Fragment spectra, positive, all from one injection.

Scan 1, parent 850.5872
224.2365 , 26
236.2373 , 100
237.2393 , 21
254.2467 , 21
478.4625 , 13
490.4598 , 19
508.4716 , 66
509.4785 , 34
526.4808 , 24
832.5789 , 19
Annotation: Tentatively the lipid Hex2Cer 32:1;O3 (C44H83NO14, [M+H]+). Retention 627 s.
Peak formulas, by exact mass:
224.2365 = C15H30N+
236.2373 = C16H30N+
254.2467 = C16H32NO+
478.4625 = C31H60NO2+
490.4598 = C32H60NO2+
508.4716 = C32H62NO3+
526.4808 = C32H64NO4+
832.5789 = C44H82NO13+ (loss of H2O)

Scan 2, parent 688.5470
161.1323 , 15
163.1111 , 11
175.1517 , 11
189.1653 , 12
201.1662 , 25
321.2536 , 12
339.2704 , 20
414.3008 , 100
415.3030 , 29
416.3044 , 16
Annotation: Tentative composition C42H74NO6+. This scan alone may not settle the call. Retention 716 s.

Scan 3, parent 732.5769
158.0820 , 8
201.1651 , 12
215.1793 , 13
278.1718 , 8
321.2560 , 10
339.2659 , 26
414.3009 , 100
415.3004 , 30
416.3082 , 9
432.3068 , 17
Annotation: Ion C44H78NO7+, likely [M+H]+ of C44H77NO7; structure open. This scan alone may not settle the call. Retention 672 s.
Peak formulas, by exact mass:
158.0820 = C7H12NO3+
215.1793 = C16H23+
321.2560 = C24H33+
414.3009 = C26H40NO3+
Chance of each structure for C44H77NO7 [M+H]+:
0.13 CCCCCCC(O)CCCCCCCCCCC(=O)OC1CCC2(C)C(CCC3C2CC(O)C2(C)C(C(C)CCC(=O)NCC(=O)O)CCC32)C1 (in silico)
0.87 not listed

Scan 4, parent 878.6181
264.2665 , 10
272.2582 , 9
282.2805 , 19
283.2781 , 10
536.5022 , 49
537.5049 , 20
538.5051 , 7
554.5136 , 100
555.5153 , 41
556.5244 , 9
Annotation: Tentatively the lipid Hex2Cer 34:1;O3 (C46H87NO14, [M+H]+). Retention 663 s.
Peak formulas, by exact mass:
272.2582 = C16H34NO2+
282.2805 = C18H36NO+
536.5022 = C34H66NO3+
554.5136 = C34H68NO4+

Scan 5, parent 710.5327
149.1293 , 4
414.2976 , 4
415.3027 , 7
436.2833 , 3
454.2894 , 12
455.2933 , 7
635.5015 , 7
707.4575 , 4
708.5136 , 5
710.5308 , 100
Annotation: Tentative composition C44H72NO6+. This scan alone may not settle the call. Retention 780 s.

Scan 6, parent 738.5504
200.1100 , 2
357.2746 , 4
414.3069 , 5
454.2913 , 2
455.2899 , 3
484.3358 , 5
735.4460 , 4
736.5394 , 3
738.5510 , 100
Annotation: Tentative composition C40H77NNaO9+. This scan alone may not settle the call. Retention 714 s.

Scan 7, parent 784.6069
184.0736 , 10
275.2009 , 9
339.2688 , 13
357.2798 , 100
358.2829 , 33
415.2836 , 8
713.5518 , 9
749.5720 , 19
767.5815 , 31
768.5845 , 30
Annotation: [M+NH4]+ of C48H78O7; probably CC(CCC(=O)O)C1CCC2C3C(O)CC4CC(OC(=O)CCC(C)C5CCC6C7CCC8CC(O)CCC8(C)C7CC(O)C56C)CCC4(C)C3CCC12C or a near isomer. Likely class: Steroids and steroid derivatives. Retention 652 s.
Peak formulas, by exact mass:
184.0736 = C9H12O4+•
275.2009 = C18H27O2+
339.2688 = C24H35O+
357.2798 = C24H37O2+
415.2836 = C26H39O4+
713.5518 = C48H73O4+ (loss of H9NO3)
749.5720 = C48H77O6+ (loss of H2O + NH3)
767.5815 = C48H79O7+ (loss of NH3)
Chance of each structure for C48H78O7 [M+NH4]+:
0.19 CC(CCC(=O)O)C1CCC2C3C(O)CC4CC(OC(=O)CCC(C)C5CCC6C7CCC8CC(O)CCC8(C)C7CC(O)C56C)CCC4(C)C3CCC12C
0.12 CC(CCC(=O)OC1CCC2(C)C(C1)CC(O)C1C2CCC2(C)C(C(C)CCC(=O)O)CCC12)C1CCC2C3C(O)CC4CC(O)CCC4(C)C3CCC12C
0.04 CC(CCC(=O)OC1CC2CC(O)CCC2(C)C2CCC3(C)C(C(C)CCC(=O)O)CCC3C12)C1CCC2C3C(O)CC4CC(O)CCC4(C)C3CCC12C
0.04 CC(CCC(=O)OC(=O)CCC(C)C1CCC2C3C(O)CC4CC(O)CCC4(C)C3CCC12C)C1CCC2C3C(O)CC4CC(O)CCC4(C)C3CCC12C
0.03 CC(CCC(=O)OC1CCC2(C)C(CCC3C2CC(O)C2(C)C(C(C)CCC(=O)O)CCC32)C1)C1CCC2C3CCC4CC(O)CCC4(C)C3CC(O)C12C
0.58 not listed

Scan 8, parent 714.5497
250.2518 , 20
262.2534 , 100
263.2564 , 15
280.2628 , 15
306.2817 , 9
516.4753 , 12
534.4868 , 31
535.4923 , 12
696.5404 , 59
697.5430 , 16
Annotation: Losses from the precursor: H2O to 696.5404, C6H12O6 to 534.4868. Retention 689 s.

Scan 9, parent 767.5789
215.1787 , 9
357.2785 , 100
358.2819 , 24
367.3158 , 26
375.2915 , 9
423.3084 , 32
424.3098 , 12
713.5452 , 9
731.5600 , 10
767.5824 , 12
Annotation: [M+H]+ of C48H78O7; probably CC(CCC(=O)O)C1CCC2C3C(O)CC4CC(OC(=O)CCC(C)C5CCC6C7CCC8CC(O)CCC8(C)C7CC(O)C56C)CCC4(C)C3CCC12C or a near isomer. Likely class: Steroids and steroid derivatives. Retention 651 s.
Peak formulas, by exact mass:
215.1787 = C16H23+
357.2785 = C24H37O2+
423.3084 = C25H43O5+
731.5600 = C48H75O5+ (loss of 2 H2O)
767.5824 = precursor

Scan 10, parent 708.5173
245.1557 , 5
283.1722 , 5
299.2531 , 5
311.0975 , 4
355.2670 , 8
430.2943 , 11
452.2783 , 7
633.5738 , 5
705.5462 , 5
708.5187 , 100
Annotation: The ion is C42H71NNaO6+. This ion alone may not settle the call. Retention 755 s.

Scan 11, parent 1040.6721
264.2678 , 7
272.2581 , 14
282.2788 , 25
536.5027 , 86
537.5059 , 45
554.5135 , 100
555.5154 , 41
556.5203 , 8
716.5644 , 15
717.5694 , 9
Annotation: Tentative composition C52H98NO19+. Some main peaks are unassigned, so the spectrum may be mixed. Retention 638 s.

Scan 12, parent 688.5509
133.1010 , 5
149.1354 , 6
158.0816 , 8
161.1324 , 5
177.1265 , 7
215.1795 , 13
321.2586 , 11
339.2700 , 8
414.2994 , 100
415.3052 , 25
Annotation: [M+H]+ of C42H73NO6; a weak lead is CCCCCCCCCCCCCCCC(=O)OC1CCC2(C)C(CCC3C2CC(O)C2(C)C(C(C)CCC(=O)NCC(=O)O)CCC32)C1 or something close to it. Likely class: Steroids and steroid derivatives. Retention 786 s.
Peak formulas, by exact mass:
133.1010 = C10H13+
158.0816 = C7H12NO3+
161.1324 = C12H17+
177.1265 = C12H17O+
215.1795 = C16H23+
321.2586 = C24H33+
339.2700 = C24H35O+
414.2994 = C26H40NO3+
Chance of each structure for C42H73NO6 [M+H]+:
0.45 CCCCCCCCCCCCCCCC(=O)OC1CCC2(C)C(CCC3C2CC(O)C2(C)C(C(C)CCC(=O)NCC(=O)O)CCC32)C1
0.55 not listed

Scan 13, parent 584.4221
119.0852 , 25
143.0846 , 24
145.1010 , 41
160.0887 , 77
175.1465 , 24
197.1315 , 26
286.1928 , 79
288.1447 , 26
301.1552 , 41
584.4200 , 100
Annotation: Low-mass fragments fit 145.1010 C11H13+, 143.0846 C11H11+, 119.0852 C9H11+. Retention 657 s.

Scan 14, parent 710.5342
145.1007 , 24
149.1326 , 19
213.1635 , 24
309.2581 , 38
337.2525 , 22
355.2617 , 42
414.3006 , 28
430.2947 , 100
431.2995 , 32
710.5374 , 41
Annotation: Ion C44H72NO6+, likely [M+H]+ of C44H71NO6; structure open. Likely class: Steroids and steroid derivatives. Retention 718 s.
Peak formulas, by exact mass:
145.1007 = C11H13+
149.1326 = C11H17+
213.1635 = C16H21+
309.2581 = C23H33+
337.2525 = C24H33O+
355.2617 = C24H35O2+
414.3006 = C26H40NO3+
430.2947 = C26H40NO4+
710.5374 = precursor
Chance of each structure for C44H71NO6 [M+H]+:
0.16 CCCCCC=CCC=CCCCCCCCC(=O)OC1CCC2(C)C(CCC3C2CC(=O)C2(C)C(C(C)CCC(=O)NCC(=O)O)CCC32)C1 (in silico)
0.84 not listed

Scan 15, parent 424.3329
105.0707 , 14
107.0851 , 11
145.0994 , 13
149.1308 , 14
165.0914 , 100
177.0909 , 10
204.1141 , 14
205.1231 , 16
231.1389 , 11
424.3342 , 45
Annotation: Low-mass fragments fit 107.0851 C8H11+, 105.0707 C8H9+. Retention 699 s.

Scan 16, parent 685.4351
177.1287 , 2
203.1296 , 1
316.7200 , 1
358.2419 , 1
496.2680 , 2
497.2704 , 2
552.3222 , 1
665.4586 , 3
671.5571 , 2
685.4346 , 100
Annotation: Tentative composition C42H63NaO4P+. This ion alone may not settle the call. Retention 745 s.

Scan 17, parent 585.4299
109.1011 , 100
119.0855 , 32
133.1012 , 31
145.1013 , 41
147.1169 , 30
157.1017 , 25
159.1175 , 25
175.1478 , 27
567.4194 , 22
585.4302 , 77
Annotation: Ion C40H57O3+, likely [M+H]+ of C40H56O3; structure open. Likely class: Prenol lipids. Retention 618 s.
Peak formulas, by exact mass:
109.1011 = C8H13+
119.0855 = C9H11+
133.1012 = C10H13+
145.1013 = C11H13+
147.1169 = C11H15+
157.1017 = C12H13+
159.1175 = C12H15+
175.1478 = C13H19+
567.4194 = C40H55O2+ (loss of H2O)
585.4302 = precursor
Chance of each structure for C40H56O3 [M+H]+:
0.24 Antheraxanthin, CC(C=CC=C(C)C=CC1=C(C)CC(O)CC1(C)C)=CC=CC=C(C)C=CC=C(C)C=CC12OC1(C)CC(O)CC2(C)C
0.21 capsanthin, CC(C=CC=C(C)C=CC(=O)C1(C)CC(O)CC1(C)C)=CC=CC=C(C)C=CC=C(C)C=CC1=C(C)CC(O)CC1(C)C
0.04 CC(=O)CCCC(C)(C)C(=O)C=CC(C)=CC=CC(C)=CC=CC=C(C)C=CC=C(C)C=CC12OC1(C)CCCC2(C)C
0.51 not listed

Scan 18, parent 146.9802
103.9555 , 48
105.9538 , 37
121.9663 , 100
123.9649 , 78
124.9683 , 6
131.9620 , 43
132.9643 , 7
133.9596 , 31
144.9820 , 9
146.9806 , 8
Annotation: Likely inorganic or metal-containing ion. Retention 662 s.

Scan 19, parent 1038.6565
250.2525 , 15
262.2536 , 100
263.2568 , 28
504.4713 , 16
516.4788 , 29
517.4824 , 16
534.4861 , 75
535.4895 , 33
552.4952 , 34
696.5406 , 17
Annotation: Ion C52H96NO19+, likely [M+H]+ of C52H95NO19; structure open. Likely class: Sphingolipids. Retention 623 s.
Peak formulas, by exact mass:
250.2525 = C17H32N+
262.2536 = C18H32N+
504.4713 = C37H60+•
516.4788 = C34H62NO2+
517.4824 = C31H65O5+
696.5406 = C40H74NO8+

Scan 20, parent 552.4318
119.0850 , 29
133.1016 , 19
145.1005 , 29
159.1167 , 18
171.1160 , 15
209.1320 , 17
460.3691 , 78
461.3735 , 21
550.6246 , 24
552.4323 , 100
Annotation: Low-mass fragments fit 171.1160 C13H15+, 159.1167 C12H15+, 145.1005 C11H13+, 133.1016 C10H13+, 119.0850 C9H11+. Retention 798 s.

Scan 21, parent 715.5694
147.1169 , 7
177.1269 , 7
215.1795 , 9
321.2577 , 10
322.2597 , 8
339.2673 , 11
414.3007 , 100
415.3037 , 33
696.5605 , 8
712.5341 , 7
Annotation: Ion C44H76NO6+, likely [M+H]+ of C44H75NO6; structure open. Likely class: Steroids and steroid derivatives. The selected precursor is its M+1 isotope peak. Retention 787 s.

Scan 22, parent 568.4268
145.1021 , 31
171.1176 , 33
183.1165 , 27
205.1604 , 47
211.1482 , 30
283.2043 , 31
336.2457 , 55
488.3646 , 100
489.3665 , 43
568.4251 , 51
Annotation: Low-mass fragments fit 171.1176 C13H15+. Retention 735 s.

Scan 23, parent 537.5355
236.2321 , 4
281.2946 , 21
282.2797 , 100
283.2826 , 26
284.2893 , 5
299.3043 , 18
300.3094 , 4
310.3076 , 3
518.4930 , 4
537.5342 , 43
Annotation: [M+H]+ of C34H68N2O2; a weak lead is N-[2-(hexadecanoylamino)ethyl]hexadecanamide, CCCCCCCCCCCCCCCC(=O)NCCNC(=O)CCCCCCCCCCCCCCC or something close to it. Likely class: Fatty Acyls. Retention 764 s.
Peak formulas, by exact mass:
281.2946 = C18H37N2+
282.2797 = C18H36NO+
299.3043 = C18H39N2O+
537.5342 = precursor
Chance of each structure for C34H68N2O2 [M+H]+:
0.68 N-[2-(hexadecanoylamino)ethyl]hexadecanamide, CCCCCCCCCCCCCCCC(=O)NCCNC(=O)CCCCCCCCCCCCCCC
0.32 not listed

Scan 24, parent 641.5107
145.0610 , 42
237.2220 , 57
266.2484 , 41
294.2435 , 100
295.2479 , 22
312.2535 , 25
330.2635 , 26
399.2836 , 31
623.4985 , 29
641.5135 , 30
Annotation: Ion C36H69N2O7+, likely [M+H]+ of C36H68N2O7; structure open. Likely class: Carboxylic acids and derivatives. Retention 748 s.
Peak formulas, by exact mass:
145.0610 = C5H9N2O3+
237.2220 = C16H29O+
266.2484 = C17H32NO+
294.2435 = C18H32NO2+
312.2535 = C18H34NO3+
330.2635 = C18H36NO4+
399.2836 = C21H39N2O5+
623.4985 = C36H67N2O6+ (loss of H2O)
641.5135 = precursor
Chance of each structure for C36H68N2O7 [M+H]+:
0.21 Topostin D (D640), CCCCCCCCCCCCCC(CC(=O)NCC(=O)NC(CO)C(=O)O)OC(=O)CCCCCCCCCCCC(C)C
0.20 CC(C)CCCCCCCCCCCC(=O)OC(CCCCCCCCCCC(C)C)CC(=O)NCC(=O)NC(CO)C(=O)O
0.13 NAGlySer 15:0/16:0, CCCCCCCCCCCCCCC(=O)OC(CCCCCCCC)CCCCCCC(=O)NCC(=O)NC(CO)C(=O)O
0.46 not listed

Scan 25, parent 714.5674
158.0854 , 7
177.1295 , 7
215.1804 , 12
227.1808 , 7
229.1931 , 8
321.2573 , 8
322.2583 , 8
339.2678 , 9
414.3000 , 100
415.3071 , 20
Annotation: Ion C44H76NO6+, likely [M+H]+ of C44H75NO6; structure open. Retention 786 s.
Peak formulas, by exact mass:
215.1804 = C16H23+
321.2573 = C24H33+
322.2583 = C16H36NO5+
339.2678 = C24H35O+
414.3000 = C26H40NO3+
415.3071 = C23H43O6+
Chance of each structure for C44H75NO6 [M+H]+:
0.14 CCCCCCCCC=CCCCCCCCC(=O)OC1CCC2(C)C(CCC3C2CC(O)C2(C)C(C(C)CCC(=O)NCC(=O)O)CCC32)C1 (in silico)
0.86 not listed

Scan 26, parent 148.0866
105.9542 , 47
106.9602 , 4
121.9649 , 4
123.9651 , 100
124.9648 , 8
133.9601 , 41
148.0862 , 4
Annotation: Likely inorganic or metal-containing ion. Retention 656 s.

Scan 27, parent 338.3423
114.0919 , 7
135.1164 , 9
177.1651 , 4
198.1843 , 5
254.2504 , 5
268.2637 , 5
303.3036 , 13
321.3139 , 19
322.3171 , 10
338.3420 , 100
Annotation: Probably FA 22:1 amide, C22H43NO, as [M+H]+. Retention 672 s.
Peak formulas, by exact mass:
114.0919 = C6H12NO+
135.1164 = C10H15+
198.1843 = C12H24NO+
268.2637 = C17H34NO+ (loss of C5H10)
303.3036 = C22H39+ (loss of H2O + NH3)
321.3139 = C22H41O+ (loss of NH3)
338.3420 = precursor

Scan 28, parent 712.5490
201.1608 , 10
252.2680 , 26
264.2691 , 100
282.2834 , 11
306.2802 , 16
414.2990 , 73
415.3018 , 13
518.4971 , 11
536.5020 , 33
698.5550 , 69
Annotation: Ion C44H74NO6+, likely [M+H]+ of C44H73NO6; structure open. Retention 714 s.
Peak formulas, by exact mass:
252.2680 = C17H34N+
264.2691 = C18H34N+
306.2802 = C20H36NO+
414.2990 = C26H40NO3+
536.5020 = C34H66NO3+
Chance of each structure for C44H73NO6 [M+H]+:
0.47 CCCCCC=CCC=CCCCCCCCC(=O)OC1CCC2(C)C(CCC3C2CC(O)C2(C)C(C(C)CCC(=O)NCC(=O)O)CCC32)C1
0.05 CCCCCC=CCC=CCCCCCCCC(=O)OC1CCC2(C)C(C1)CC(O)C1C2CCC2(C)C(C(C)CCC(=O)NCC(=O)O)CCC12 (in silico)
0.48 not listed

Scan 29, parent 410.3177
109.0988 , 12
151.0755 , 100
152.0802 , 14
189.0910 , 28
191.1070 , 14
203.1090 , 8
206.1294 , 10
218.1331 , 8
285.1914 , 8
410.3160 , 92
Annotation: Not annotated. Retention 679 s.

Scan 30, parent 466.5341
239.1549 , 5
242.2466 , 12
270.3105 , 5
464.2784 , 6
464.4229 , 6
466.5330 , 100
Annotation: Tentative composition C32H68N+. Retention 737 s.

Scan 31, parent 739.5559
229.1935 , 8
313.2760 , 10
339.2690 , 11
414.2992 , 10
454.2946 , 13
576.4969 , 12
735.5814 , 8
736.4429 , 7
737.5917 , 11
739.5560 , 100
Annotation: Tentative composition C40H77NNaO9+. The selected precursor is its M+1 isotope peak. Retention 714 s.

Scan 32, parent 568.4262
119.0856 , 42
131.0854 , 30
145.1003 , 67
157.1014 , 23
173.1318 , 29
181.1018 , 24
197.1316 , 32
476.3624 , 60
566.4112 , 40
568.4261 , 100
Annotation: Low-mass fragments fit 173.1318 C13H17+, 157.1014 C12H13+, 145.1003 C11H13+, 131.0854 C10H11+, 119.0856 C9H11+. Retention 674 s.

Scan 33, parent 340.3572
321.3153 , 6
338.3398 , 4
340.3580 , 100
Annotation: The ion is C22H46NO+. This scan alone may not settle the call. Retention 691 s.

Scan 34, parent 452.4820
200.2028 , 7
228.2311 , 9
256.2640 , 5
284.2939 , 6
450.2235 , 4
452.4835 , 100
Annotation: Ion C30H62NO+, likely [M+H]+ of C30H61NO; structure open. Likely class: Fatty Acyls. Retention 789 s.
Peak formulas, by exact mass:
228.2311 = C14H30NO+
256.2640 = C16H34NO+
284.2939 = C18H38NO+
452.4835 = precursor
Chance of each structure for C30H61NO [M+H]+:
0.22 N-hexadecyltetradecanamide, CCCCCCCCCCCCCCCCNC(=O)CCCCCCCCCCCCC
0.15 N-octadecyldodecanamide, CCCCCCCCCCCCCCCCCCNC(=O)CCCCCCCCCCC
0.10 N-tetradecylhexadecanamide, CCCCCCCCCCCCCCCC(=O)NCCCCCCCCCCCCCC
0.09 N-dodecyloctadecanamide, CCCCCCCCCCCCCCCCCC(=O)NCCCCCCCCCCCC
0.44 not listed

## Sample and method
Organism or sample type: Homo sapiens
MS platform: maXis
Study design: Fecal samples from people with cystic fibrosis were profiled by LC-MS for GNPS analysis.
Sample metadata: material: feces; clinical group: cystic fibrosis
Data set: CF Fecal study
Repository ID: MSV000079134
